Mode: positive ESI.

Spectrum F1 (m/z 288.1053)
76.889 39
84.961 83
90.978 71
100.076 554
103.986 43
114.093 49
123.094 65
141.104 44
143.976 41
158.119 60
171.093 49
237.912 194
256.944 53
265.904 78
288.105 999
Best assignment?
Small ions: 158.119 C8H16NO2+, 100.076 C5H10NO+. Retention 1.4 min.

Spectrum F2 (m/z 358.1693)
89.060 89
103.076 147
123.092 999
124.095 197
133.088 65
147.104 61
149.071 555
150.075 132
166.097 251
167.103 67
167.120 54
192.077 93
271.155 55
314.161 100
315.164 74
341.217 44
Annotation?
Small ions: 166.097 C8H12N3O+, 123.092 C7H11N2+, 103.076 C5H11O2+, 89.060 C4H9O2+. Retention 2.7 min.

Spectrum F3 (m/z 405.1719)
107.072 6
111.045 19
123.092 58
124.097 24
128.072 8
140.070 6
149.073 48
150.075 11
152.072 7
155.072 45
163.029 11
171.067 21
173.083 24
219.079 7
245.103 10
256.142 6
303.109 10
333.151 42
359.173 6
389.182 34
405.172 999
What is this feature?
Small ions: 128.072 C6H10NO2+, 123.092 C7H11N2+. Retention 2.7 min.

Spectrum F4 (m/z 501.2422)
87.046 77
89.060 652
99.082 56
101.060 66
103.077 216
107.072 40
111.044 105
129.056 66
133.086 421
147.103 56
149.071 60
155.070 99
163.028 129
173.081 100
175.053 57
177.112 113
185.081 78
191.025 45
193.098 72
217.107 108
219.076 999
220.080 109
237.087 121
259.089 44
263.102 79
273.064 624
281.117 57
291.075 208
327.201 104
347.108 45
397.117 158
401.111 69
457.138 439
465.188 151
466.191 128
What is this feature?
Small ions: 111.044 C6H7O2+, 101.060 C5H9O2+, 89.060 C4H9O2+. Retention 3.6 min.

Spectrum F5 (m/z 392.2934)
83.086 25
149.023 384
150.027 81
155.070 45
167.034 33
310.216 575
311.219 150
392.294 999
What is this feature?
Ranked ion formulas (unconfirmed): C20H43NO4P+ (62% of fragment height). Retention 5.3 min.

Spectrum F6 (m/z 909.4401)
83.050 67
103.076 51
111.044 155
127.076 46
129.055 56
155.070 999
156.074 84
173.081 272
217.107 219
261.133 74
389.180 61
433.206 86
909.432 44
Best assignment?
Small ions: 111.044 C6H7O2+, 103.076 C5H11O2+, 83.050 C5H7O+. Retention 6.3 min.

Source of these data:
Sample origin: Homo sapiens
MS platform: Q Exactive
Preparation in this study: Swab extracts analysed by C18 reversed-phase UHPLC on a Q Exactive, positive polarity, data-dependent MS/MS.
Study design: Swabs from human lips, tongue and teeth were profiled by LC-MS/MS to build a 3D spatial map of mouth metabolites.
Material: mouth swab
Method: C18 RP-UHPLC, Q Exactive, positive mode
Project: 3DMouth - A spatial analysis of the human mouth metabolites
Tags: Human, Swab, Mouth, Teeth
